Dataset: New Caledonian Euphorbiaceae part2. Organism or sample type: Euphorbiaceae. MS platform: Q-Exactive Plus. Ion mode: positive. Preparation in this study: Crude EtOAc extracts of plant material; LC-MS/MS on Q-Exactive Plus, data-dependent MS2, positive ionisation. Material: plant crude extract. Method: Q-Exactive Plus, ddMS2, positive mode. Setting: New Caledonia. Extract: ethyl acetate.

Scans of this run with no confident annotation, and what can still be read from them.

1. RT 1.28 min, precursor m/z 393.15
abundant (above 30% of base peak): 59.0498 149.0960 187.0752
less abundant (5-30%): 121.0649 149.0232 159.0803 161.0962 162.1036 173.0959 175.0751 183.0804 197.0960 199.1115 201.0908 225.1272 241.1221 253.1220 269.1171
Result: Small ions: 173.0959 C12H13O+, 159.0803 C11H11O+, 149.0960 C10H13O+, 149.0232 C8H5O3+, 121.0649 C8H9O+. Often a marker: 149.0232 (phthalate); isomers are possible.

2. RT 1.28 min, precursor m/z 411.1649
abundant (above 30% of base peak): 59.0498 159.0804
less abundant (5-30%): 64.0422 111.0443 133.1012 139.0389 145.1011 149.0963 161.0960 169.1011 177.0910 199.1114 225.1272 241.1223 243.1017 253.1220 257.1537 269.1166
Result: Small ions: 169.1011 C13H13+, 161.0960 C11H13O+, 159.0804 C11H11O+, 149.0963 C10H13O+, 145.1011 C11H13+, 139.0389 C7H7O3+, 133.1012 C10H13+, 111.0443 C6H7O2+.

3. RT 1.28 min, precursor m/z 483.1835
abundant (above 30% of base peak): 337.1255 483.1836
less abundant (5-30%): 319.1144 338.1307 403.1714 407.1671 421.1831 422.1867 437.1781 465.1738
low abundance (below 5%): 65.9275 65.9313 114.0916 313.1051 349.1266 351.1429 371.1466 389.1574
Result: No annotation.

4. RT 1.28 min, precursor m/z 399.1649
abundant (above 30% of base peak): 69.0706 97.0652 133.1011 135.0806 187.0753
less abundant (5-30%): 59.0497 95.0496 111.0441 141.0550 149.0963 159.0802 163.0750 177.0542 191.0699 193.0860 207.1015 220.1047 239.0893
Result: Small ions: 159.0802 C11H11O+, 149.0963 C10H13O+, 141.0550 C7H9O3+, 135.0806 C9H11O+, 133.1011 C10H13+, 111.0441 C6H7O2+, 97.0652 C6H9O+, 95.0496 C6H7O+, 59.0497 C3H7O+.

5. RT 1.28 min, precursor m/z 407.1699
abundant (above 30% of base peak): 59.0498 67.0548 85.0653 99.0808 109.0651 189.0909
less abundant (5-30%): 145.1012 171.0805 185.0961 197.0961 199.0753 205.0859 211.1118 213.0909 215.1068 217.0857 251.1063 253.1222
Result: Small ions: 145.1012 C11H13+, 109.0651 C7H9O+, 99.0808 C6H11O+, 85.0653 C5H9O+, 67.0548 C5H7+.

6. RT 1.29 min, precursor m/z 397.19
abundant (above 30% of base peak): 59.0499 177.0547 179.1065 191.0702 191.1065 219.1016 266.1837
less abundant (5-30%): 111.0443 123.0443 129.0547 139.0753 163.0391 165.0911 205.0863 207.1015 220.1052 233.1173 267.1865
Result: Small ions: 129.0547 C6H9O3+, 123.0443 C7H7O2+, 111.0443 C6H7O2+.

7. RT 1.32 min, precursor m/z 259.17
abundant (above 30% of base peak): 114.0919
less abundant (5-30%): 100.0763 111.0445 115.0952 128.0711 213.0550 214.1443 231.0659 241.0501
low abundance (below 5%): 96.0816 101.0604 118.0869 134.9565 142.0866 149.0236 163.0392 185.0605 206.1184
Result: Small ions: 111.0445 C6H7O2+.

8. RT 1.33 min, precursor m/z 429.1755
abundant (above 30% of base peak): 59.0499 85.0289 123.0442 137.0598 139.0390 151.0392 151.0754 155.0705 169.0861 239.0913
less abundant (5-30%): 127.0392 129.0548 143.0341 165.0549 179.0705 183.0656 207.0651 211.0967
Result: Small ions: 155.0705 C8H11O3+, 143.0341 C6H7O4+, 139.0390 C7H7O3+, 129.0548 C6H9O3+, 127.0392 C6H7O3+, 123.0442 C7H7O2+, 85.0289 C4H5O2+.

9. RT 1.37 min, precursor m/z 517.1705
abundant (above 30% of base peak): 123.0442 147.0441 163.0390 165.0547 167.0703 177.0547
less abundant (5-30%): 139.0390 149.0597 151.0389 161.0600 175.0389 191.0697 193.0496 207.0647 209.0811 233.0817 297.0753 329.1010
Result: Small ions: 151.0389 C8H7O3+, 139.0390 C7H7O3+, 123.0442 C7H7O2+.

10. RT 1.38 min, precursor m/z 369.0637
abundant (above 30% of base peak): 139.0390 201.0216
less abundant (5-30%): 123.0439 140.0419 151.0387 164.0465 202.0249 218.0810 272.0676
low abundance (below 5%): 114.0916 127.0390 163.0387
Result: Small ions: 151.0387 C8H7O3+, 139.0390 C7H7O3+, 123.0439 C7H7O2+.

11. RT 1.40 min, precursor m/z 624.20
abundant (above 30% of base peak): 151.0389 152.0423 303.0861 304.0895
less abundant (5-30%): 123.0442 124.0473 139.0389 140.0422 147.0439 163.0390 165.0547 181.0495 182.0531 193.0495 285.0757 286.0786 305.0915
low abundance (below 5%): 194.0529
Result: Small ions: 151.0389 C8H7O3+, 139.0389 C7H7O3+, 123.0442 C7H7O2+.

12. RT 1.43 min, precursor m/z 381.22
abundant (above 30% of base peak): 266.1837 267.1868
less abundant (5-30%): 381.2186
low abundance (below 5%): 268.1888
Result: Best ion formula, uncertain: C17H31N3NaO5+. The selected precursor is its M+1 isotope peak.

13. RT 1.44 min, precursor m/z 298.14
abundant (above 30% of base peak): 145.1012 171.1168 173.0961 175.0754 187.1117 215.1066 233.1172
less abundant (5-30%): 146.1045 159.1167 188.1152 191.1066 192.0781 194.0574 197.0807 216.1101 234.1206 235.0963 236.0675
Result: Small ions: 171.1168 C13H15+, 159.1167 C12H15+, 145.1012 C11H13+.

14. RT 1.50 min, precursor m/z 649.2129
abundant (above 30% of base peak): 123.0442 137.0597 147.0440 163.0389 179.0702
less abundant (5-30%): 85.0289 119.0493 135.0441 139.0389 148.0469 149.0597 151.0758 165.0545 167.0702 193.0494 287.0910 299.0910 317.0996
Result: Small ions: 151.0758 C9H11O2+, 139.0389 C7H7O3+, 123.0442 C7H7O2+, 85.0289 C4H5O2+.

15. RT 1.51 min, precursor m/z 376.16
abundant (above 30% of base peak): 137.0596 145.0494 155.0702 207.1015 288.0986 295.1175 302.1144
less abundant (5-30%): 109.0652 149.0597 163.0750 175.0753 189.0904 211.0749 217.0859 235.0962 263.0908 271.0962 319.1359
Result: Small ions: 155.0702 C8H11O3+, 109.0652 C7H9O+.

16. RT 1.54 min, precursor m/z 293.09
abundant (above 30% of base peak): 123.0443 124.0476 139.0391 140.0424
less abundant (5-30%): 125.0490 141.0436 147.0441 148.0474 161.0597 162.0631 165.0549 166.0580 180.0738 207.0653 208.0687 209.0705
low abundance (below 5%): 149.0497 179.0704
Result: Small ions: 139.0391 C7H7O3+, 123.0443 C7H7O2+.

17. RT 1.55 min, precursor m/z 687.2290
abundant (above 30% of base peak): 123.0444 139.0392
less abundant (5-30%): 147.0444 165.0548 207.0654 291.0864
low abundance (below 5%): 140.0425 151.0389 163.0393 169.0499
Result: Small ions: 139.0392 C7H7O3+, 123.0444 C7H7O2+.

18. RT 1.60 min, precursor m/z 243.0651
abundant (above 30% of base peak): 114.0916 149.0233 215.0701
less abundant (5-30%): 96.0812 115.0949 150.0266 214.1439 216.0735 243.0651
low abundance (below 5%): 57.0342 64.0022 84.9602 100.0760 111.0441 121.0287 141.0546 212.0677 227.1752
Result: Small ions: 149.0233 C8H5O3+, 114.0916 C6H12NO+, 96.0812 C6H10N+. Often a marker: 149.0233 (phthalate); isomers are possible.

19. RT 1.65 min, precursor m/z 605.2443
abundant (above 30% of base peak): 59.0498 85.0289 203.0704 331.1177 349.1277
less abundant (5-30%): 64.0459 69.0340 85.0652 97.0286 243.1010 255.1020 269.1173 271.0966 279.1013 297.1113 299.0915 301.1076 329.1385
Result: Small ions: 97.0286 C5H5O2+, 85.0652 C5H9O+, 85.0289 C4H5O2+, 69.0340 C4H5O+.

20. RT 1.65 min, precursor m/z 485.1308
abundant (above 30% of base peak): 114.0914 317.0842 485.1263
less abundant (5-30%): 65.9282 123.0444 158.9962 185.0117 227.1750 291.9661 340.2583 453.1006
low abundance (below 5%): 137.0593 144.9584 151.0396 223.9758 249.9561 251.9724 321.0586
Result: Small ions: 123.0444 C7H7O2+, 114.0914 C6H12NO+.

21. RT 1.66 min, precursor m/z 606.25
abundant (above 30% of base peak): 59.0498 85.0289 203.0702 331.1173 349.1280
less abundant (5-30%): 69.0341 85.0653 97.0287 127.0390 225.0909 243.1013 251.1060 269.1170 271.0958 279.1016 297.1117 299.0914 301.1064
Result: Small ions: 127.0390 C6H7O3+, 97.0287 C5H5O2+, 85.0653 C5H9O+, 85.0289 C4H5O2+, 69.0341 C4H5O+.

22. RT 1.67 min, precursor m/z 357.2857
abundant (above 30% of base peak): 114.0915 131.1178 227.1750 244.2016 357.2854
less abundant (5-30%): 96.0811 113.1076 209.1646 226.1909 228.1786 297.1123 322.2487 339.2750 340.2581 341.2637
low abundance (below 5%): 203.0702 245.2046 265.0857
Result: Small ions: 131.1178 C6H15N2O+, 114.0915 C6H12NO+, 113.1076 C6H13N2+, 96.0811 C6H10N+.

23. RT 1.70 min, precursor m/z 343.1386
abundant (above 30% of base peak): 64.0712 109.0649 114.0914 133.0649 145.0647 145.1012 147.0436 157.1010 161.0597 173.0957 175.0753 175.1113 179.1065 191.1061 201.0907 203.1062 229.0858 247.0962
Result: Small ions: 145.1012 C11H13+, 145.0647 C10H9O+, 114.0914 C6H12NO+, 109.0649 C7H9O+.

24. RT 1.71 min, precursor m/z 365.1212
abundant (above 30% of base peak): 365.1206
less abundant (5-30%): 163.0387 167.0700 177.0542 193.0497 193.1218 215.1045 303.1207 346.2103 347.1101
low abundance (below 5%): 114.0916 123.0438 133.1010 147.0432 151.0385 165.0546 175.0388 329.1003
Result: Small ions: 133.1010 C10H13+, 123.0438 C7H7O2+, 114.0916 C6H12NO+.

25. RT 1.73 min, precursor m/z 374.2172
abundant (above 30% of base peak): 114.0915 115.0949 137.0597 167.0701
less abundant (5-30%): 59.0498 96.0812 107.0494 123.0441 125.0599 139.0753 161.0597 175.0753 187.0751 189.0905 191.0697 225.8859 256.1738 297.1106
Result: Small ions: 125.0599 C7H9O2+, 123.0441 C7H7O2+, 114.0915 C6H12NO+, 107.0494 C7H7O+, 96.0812 C6H10N+.
